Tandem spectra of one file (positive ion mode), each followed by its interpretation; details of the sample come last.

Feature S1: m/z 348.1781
Major at m/z 86.0979,102.0562 [C4H8NO2+],126.0559 [C6H8NO2+],132.1026 [C6H14NO2+],136.0766,144.0655 [C6H10NO3+],154.0496 [C7H8NO3+],171.0777 [C7H11N2O3+],189.0874 [C7H13N2O4+],197.1285 [C10H17N2O2+].
Minor at m/z 70.0664 [C4H8N+],84.0448 [C4H6NO+],110.0737,120.0808,129.0669 [C5H9N2O2+],170.0913,182.1285,183.1144 [C9H15N2O2+],184.1163,217.0819 [C8H13N2O5+],243.1357 [C11H19N2O4+],279.1317.
Annotation: [M+H]+ of C14H25N3O7; a weak lead is Ser-Glu-Ile, CCC(C)C(NC(=O)C(CCC(=O)O)NC(=O)C(N)CO)C(=O)O or something close to it. Retention 0.9 min.
Possible structures for C14H25N3O7 [M+H]+ (probability): Ser-Glu-Leu, CC(C)CC(NC(=O)C(CCC(=O)O)NC(=O)C(N)CO)C(=O)O: 0.12 | Ser-Glu-Ile, CCC(C)C(NC(=O)C(CCC(=O)O)NC(=O)C(N)CO)C(=O)O: 0.10 | not listed: 0.78

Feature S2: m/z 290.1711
Major at m/z 120.0816,131.0824 [C5H11N2O2+],157.0847.
Minor at m/z 84.0466,84.0823,86.0972 [C5H12N+],87.0564 [C3H7N2O+],110.0726 [C5H8N3+],113.0720 [C5H9N2O+],115.0862 [C5H11N2O+],116.0716 [C5H10NO2+],129.1016,130.0868 [C6H12NO2+],132.1020 [C6H14NO2+],133.1028,136.0764,143.1198,147.0437,158.0880,159.0757,173.1295 [C8H17N2O2+],175.1204.
Annotation: C12H24N3O5+; most likely C12H23N3O5 as [M+H]+. No structure assigned. This scan alone may not settle the call. Retention 0.9 min.

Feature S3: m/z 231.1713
Major at m/z 72.0827,86.0976 [C5H12N+].
Minor at m/z 69.0704,70.0676,84.0814 [C5H10N+],110.0724,115.0540,116.0714 [C5H10NO2+],118.0867 [C5H12NO2+],120.0818,129.0990,130.0649,130.0857,131.0895,132.0812,132.1029 [C6H14NO2+ (loss of C5H9NO)],142.0647,158.0863,159.0939.
Annotation: [M+H]+ of C11H22N2O3; a weak lead is H-Ile-Val-OH, CCC(C)C(N)C(=O)NC(C(=O)O)C(C)C or something close to it. Likely class: Carboxylic acids and derivatives. This scan alone may not settle the call. Retention 0.9 min.
Possible structures for C11H22N2O3 [M+H]+ (probability): H-Ile-Val-OH, CCC(C)C(N)C(=O)NC(C(=O)O)C(C)C: 0.09 | Leucylvaline, CC(C)CC(N)C(=O)NC(C(=O)O)C(C)C: 0.07 | not listed: 0.84

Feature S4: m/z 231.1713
Major at m/z 72.0821 [C4H10N+],86.0978 [C5H12N+].
Minor at m/z 70.0659 [C4H8N+],73.0832,84.0814 [C5H10N+],87.1007,110.0728,116.0720 [C5H10NO2+],118.0860,120.0811,129.1024,130.0669,130.0858,132.0825,132.1033 [C6H14NO2+ (loss of C5H9NO)],144.0824,159.0896,164.1180,175.1201.
Annotation: [M+H]+ of C11H22N2O3; a weak lead is H-Ile-Val-OH, CCC(C)C(N)C(=O)NC(C(=O)O)C(C)C or something close to it. Likely class: Carboxylic acids and derivatives. This scan alone may not settle the call. Retention 1.0 min.
Possible structures for C11H22N2O3 [M+H]+ (probability): H-Ile-Val-OH, CCC(C)C(N)C(=O)NC(C(=O)O)C(C)C: 0.10 | Leucylvaline, CC(C)CC(N)C(=O)NC(C(=O)O)C(C)C: 0.08 | not listed: 0.82

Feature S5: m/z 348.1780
Major at m/z 84.0461,86.0977 [C5H12N+],102.0559 [C4H8NO2+],126.0558 [C6H8NO2+],132.1030 [C6H14NO2+],144.0655 [C6H10NO3+],154.0506 [C7H8NO3+],171.0777 [C7H11N2O3+],189.0878 [C7H13N2O4+].
Minor at m/z 72.0830,120.0820,129.0673 [C5H9N2O2+],130.0853,136.0748,155.1175,172.1166,173.1285 [C8H17N2O2+],183.1145 [C9H15N2O2+],197.1290 [C10H17N2O2+],201.1247 [C9H17N2O3+],217.0822 [C8H13N2O5+],243.1332.
Annotation: [M+H]+ of C14H25N3O7; a weak lead is Ser-Glu-Ile, CCC(C)C(NC(=O)C(CCC(=O)O)NC(=O)C(N)CO)C(=O)O or something close to it. Retention 1.0 min.
Possible structures for C14H25N3O7 [M+H]+ (probability): Ser-Glu-Leu, CC(C)CC(NC(=O)C(CCC(=O)O)NC(=O)C(N)CO)C(=O)O: 0.12 | Ser-Glu-Ile, CCC(C)C(NC(=O)C(CCC(=O)O)NC(=O)C(N)CO)C(=O)O: 0.10 | not listed: 0.78

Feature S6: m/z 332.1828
Major at m/z 84.0464,86.0979,159.0928 [C10H11N2+],197.1293 [C10H17N2O2+].
Minor at m/z 72.0820 [C4H10N+],102.0561 [C4H8NO2+],110.0715 [C5H8N3+],120.0808,129.1037,130.0494,132.0807 [C9H10N+],132.1024 [C6H14NO2+],136.0753,142.0862 [C7H12NO2+],152.1085 [C9H14NO+],155.0820 [C7H11N2O2+],173.0934 [C7H13N2O3+],185.1657 [C10H21N2O+],187.1080 [C8H15N2O3+],203.1404 [C9H19N2O3+],217.1199 [C9H17N2O4+],243.1335.
Annotation: C14H26N3O6+; most likely C14H25N3O6 as [M+H]+. No structure assigned. Retention 1.0 min.
Possible structures for C14H25N3O6 [M+H]+ (probability): Glu-Ala-Ile, CCC(C)C(NC(=O)C(C)NC(=O)C(N)CCC(=O)O)C(=O)O: 0.08 | Glu-Ala-Leu, CC(C)CC(NC(=O)C(C)NC(=O)C(N)CCC(=O)O)C(=O)O: 0.03 | not listed: 0.89

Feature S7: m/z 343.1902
Major at m/z 130.0660 [C9H8N+],136.0764,155.0820 [C7H11N2O2+],284.1406 [C16H18N3O2+ (loss of CH5N3)],343.1877 [C17H23N6O2+ precursor].
Minor at m/z 70.0664 [C4H8N+],86.0959 [C5H12N+],110.0723 [C5H8N3+],125.0717 [C6H9N2O+],127.0870 [C6H11N2O+],131.0708,132.0823 [C9H10N+],153.0665 [C7H9N2O2+],156.0851,157.1370,170.0633,175.1203,201.1255,239.1355,285.1401,309.1419,326.1616 [C17H20N5O2+ (loss of NH3)].
Annotation: C17H23N6O2+; most likely C17H22N6O2 as [M+H]+. No structure assigned. This scan alone may not settle the call. Retention 1.1 min.
Possible structures for C17H22N6O2 [M+H]+ (probability): NC(N)=NCCCC1NC(=O)C(Cc2c[nH]c3ccccc23)NC1=O: 0.44 | not listed: 0.56

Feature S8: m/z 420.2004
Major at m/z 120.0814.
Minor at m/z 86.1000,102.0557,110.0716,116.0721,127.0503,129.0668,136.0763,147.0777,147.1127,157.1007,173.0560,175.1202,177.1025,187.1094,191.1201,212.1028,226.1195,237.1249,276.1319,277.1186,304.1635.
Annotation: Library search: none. Formula: undetermined. By mass alone: 173.0560 C6H9N2O4+, 147.1127 C6H15N2O2+, 127.0503 C5H7N2O2+, 116.0721 C5H10NO2+, 110.0716 C5H8N3+, 102.0557 C4H8NO2+. Retention 1.5 min.

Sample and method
Source: Mus musculus
Instrument: impact
Study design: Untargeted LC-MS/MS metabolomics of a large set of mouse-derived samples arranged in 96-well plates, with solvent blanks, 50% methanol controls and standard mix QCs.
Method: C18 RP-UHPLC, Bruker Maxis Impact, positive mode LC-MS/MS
